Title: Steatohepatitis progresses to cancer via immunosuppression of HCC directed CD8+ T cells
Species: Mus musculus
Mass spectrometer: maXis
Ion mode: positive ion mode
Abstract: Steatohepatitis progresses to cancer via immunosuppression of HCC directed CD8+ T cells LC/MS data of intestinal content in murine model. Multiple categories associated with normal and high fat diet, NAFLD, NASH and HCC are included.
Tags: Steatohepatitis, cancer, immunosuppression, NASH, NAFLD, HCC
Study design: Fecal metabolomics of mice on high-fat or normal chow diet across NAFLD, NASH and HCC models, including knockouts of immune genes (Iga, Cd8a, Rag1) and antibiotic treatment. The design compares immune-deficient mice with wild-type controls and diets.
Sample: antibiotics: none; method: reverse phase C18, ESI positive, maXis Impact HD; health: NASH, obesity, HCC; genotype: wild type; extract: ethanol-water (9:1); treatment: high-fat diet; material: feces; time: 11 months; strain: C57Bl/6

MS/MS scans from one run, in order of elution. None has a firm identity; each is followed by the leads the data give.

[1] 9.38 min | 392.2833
  392.2846 → 30.9 "precursor"
  390.3075 → 5.8
  383.2511 → 5.5
  372.2411 → 6.5
  371.2476 → 13.2
  369.1985 → 8.1
  267.2688 → 5.8 "C18H35O+"
  222.1277 → 9.0
  195.1706 → 5.8
  126.0224 → 100.0 "C2H8NO3S+"
  109.1016 → 8.7 "C8H13+"
  97.1002 → 5.5
  85.0997 → 7.8
  81.0707 → 5.8 "C6H9+"
Assignment: [M+H]+ of C20H41NO4S; a weak lead is Tau-C18:0, CCCCCCCCCCCCCCCCCC(=O)NCCS(=O)(=O)O or something close to it.
Possible structures for C20H41NO4S [M+H]+ (probability): Tau-C18:0, CCCCCCCCCCCCCCCCCC(=O)NCCS(=O)(=O)O 0.60 | other 0.40

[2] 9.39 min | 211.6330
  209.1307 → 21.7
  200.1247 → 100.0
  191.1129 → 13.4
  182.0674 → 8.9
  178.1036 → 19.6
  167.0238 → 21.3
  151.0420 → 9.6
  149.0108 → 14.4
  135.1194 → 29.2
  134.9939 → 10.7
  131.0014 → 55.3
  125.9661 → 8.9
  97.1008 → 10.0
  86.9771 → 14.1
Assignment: Unknown.

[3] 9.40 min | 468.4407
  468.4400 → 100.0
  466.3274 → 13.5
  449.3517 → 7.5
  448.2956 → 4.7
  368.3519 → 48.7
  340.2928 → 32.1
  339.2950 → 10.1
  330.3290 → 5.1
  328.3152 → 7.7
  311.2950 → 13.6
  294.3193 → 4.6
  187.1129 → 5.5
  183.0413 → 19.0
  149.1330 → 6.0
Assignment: Ion formula probably C29H58NO3+.

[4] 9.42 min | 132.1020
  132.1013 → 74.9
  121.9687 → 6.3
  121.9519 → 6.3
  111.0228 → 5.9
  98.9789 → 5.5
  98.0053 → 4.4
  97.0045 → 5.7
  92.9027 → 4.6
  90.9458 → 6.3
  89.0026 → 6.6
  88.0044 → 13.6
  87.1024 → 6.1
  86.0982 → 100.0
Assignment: The ion is C6H14NO2+. This scan alone may not settle the call.

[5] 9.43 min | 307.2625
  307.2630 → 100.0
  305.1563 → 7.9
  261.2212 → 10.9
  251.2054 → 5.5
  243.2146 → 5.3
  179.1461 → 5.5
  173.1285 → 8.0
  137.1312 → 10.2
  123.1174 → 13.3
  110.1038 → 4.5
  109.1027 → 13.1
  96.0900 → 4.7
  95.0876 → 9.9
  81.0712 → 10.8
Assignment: The ion is C20H35O2+. This scan alone may not settle the call.

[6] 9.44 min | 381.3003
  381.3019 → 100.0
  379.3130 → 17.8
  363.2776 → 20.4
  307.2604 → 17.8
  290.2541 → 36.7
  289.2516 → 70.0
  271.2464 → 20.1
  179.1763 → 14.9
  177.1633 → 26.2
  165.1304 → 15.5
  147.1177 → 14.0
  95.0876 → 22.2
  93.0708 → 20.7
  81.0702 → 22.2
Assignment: The ion is C23H41O4+.

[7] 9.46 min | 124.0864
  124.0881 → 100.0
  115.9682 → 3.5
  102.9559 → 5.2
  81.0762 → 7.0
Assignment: Ion formula probably C6H10N3+. This scan alone may not settle the call.

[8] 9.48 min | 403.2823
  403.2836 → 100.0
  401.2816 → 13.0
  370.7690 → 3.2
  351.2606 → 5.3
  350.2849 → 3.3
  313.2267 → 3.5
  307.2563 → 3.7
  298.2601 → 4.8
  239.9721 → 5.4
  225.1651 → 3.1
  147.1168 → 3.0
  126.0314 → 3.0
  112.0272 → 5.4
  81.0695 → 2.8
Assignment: Ion formula probably C23H40NaO4+. This ion alone may not settle the call.

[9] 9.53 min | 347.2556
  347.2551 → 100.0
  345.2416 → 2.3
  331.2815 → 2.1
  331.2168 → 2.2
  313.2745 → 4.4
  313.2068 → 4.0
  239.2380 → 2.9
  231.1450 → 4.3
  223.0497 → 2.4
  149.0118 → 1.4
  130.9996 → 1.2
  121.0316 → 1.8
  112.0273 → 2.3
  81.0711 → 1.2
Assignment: No confident match or formula.

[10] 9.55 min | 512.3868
  512.3843 → 10.3 "precursor"
  369.3506 → 12.1 "C27H45+"
  350.2553 → 5.6
  255.2307 → 5.6
  237.2192 → 12.9
  142.0262 → 100.0 "C2H9NO4P+"
Assignment: Ion formula probably C29H55NO4P+. This scan alone may not settle the call.

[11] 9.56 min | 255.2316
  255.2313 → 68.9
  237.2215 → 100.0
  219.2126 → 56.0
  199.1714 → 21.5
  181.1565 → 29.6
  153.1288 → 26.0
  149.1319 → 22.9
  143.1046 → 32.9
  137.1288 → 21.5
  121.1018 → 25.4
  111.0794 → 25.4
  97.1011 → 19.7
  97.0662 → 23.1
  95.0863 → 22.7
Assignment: The ion is C16H31O2+.

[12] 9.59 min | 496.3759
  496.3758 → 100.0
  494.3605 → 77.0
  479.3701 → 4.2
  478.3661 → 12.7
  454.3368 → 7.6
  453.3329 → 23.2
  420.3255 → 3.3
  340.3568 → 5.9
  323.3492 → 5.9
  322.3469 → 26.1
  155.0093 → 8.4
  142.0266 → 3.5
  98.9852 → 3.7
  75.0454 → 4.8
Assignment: The ion is C25H55NO6P+.

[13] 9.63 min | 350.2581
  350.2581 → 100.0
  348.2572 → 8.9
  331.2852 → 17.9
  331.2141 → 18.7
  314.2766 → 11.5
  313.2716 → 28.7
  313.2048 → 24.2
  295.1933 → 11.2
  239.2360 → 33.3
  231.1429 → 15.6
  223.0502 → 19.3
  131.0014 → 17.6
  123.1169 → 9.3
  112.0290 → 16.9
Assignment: By mass alone: 123.1169 C9H15+.

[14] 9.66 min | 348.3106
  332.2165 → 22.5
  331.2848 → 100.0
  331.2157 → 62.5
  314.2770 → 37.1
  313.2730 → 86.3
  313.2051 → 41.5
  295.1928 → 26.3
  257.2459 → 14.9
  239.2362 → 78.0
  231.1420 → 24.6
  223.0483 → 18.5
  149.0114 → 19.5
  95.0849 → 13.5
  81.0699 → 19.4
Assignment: The ion is C19H42NO4+. This scan alone may not settle the call.

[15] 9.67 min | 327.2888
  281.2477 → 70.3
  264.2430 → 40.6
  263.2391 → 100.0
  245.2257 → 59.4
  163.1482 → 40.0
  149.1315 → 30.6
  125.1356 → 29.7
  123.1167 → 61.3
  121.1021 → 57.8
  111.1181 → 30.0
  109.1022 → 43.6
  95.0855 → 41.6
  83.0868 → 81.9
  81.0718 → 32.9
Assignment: The ion is C20H39O3+. This scan alone may not settle the call.

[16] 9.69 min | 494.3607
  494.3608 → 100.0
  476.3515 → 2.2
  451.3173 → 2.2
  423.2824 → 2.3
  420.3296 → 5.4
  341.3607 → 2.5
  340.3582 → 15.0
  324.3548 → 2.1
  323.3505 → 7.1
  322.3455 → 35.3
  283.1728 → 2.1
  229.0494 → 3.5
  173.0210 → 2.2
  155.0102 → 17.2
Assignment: The ion is C25H53NO6P+. This scan alone may not settle the call.

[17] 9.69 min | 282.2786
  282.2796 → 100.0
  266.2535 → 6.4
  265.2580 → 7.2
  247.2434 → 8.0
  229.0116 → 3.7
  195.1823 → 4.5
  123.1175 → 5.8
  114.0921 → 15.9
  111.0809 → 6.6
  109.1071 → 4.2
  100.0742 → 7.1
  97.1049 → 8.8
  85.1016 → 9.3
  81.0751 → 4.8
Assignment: A weak lead: FA 18:1 amide, C18H35NO, [M+H]+.

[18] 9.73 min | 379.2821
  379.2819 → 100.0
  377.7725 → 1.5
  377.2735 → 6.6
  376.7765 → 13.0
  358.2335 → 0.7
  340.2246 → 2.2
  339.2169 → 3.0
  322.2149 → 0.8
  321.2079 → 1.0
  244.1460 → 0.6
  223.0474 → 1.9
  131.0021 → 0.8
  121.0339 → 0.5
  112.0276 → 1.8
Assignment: Ion formula probably C21H40NaO4+.

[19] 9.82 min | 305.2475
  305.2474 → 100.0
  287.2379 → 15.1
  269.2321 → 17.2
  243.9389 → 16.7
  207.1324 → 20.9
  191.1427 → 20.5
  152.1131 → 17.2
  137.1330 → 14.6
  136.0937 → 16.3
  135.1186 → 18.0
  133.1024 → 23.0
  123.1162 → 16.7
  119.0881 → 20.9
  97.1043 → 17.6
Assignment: The ion is C20H33O2+.

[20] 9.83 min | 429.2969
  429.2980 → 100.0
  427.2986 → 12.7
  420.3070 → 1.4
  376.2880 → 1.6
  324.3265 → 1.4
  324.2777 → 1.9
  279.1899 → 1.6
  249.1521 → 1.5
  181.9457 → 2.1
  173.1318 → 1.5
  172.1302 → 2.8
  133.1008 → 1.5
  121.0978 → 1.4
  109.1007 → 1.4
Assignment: Ion formula probably C25H42NaO4+. This ion alone may not settle the call.

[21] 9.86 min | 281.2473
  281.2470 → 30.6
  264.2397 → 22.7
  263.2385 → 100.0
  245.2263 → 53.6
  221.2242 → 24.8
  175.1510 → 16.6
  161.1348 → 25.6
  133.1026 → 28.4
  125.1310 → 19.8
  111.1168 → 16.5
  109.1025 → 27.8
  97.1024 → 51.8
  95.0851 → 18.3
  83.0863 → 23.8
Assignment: The ion is C18H33O2+. This scan alone may not settle the call.

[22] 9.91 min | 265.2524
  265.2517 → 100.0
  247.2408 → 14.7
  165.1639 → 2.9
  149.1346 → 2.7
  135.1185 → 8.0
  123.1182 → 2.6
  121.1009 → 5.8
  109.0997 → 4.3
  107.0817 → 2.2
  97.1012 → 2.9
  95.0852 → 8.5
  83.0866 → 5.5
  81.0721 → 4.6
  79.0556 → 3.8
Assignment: The ion is C18H33O+. This scan alone may not settle the call.

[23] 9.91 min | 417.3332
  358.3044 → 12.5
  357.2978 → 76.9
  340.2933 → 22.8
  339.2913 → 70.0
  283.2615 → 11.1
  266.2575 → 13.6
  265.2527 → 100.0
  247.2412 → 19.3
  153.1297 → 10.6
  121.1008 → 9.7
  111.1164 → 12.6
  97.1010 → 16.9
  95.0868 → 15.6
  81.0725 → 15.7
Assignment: By mass alone: 121.1008 C9H13+, 111.1164 C8H15+, 97.1010 C7H13+.

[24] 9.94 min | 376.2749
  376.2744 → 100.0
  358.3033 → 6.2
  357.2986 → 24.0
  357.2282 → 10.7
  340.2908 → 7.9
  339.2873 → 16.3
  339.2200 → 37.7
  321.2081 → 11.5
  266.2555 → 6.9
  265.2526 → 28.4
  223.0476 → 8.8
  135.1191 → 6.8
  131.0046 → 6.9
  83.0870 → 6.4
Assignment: Unassigned.

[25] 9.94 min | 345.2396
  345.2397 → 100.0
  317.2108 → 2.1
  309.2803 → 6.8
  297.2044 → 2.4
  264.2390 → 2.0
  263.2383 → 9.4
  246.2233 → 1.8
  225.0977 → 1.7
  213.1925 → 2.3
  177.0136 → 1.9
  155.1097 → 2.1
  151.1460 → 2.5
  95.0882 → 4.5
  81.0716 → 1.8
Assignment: The ion is C20H34NaO3+. This ion alone may not settle the call.

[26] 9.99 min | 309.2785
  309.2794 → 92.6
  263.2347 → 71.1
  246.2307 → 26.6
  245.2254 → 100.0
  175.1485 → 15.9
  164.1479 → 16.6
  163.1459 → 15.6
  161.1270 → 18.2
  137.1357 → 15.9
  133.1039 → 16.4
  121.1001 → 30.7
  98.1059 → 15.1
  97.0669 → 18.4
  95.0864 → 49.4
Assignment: The ion is C20H37O2+.

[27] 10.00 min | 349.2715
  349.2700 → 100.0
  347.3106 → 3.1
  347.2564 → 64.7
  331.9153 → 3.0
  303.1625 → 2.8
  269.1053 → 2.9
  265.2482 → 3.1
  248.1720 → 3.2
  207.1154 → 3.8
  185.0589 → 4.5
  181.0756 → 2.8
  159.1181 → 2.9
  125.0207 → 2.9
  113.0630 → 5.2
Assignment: The ion is C20H38NaO3+. This ion alone may not settle the call.

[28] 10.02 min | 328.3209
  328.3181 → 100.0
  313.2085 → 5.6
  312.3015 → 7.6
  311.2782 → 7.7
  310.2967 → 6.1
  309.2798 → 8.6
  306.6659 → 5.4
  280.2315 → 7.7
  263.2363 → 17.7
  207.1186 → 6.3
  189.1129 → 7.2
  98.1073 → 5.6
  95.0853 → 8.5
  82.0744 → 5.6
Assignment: By mass alone: 95.0853 C7H11+.

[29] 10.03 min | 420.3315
  418.3648 → 4.6
  418.2986 → 6.3
  403.3034 → 5.7
  363.1573 → 7.1
  229.0371 → 7.3
  207.0155 → 6.3
  203.0064 → 4.3
  184.0732 → 4.5
  172.1384 → 18.2
  171.1384 → 100.0 "C10H19O2+"
  157.0153 → 4.9
  152.9869 → 4.4
  135.1162 → 4.3 "C10H15+"
  132.0475 → 4.1
Assignment: Tentatively Triethylene glycol bis(2-ethylhexanoate), CCCCC(CC)C(=O)OCCOCCOCCOC(=O)C(CC)CCCC (C22H42O6, [M+NH4]+).
Possible structures for C22H42O6 [M+NH4]+ (probability): Triethylene glycol bis(2-ethylhexanoate), CCCCC(CC)C(=O)OCCOCCOCCOC(=O)C(CC)CCCC 0.52 | 2-[2-(2-octanoyloxyethoxy)ethoxy]ethyl octanoate, CCCCCCCC(=O)OCCOCCOCCOC(=O)CCCCCCC 0.04 | 2-[2-[2-(2-ethylhexanoyloxy)ethoxy]ethoxy]ethyl octanoate, CCCCCCCC(=O)OCCOCCOCCOC(=O)C(CC)CCCC 0.03 | other 0.41
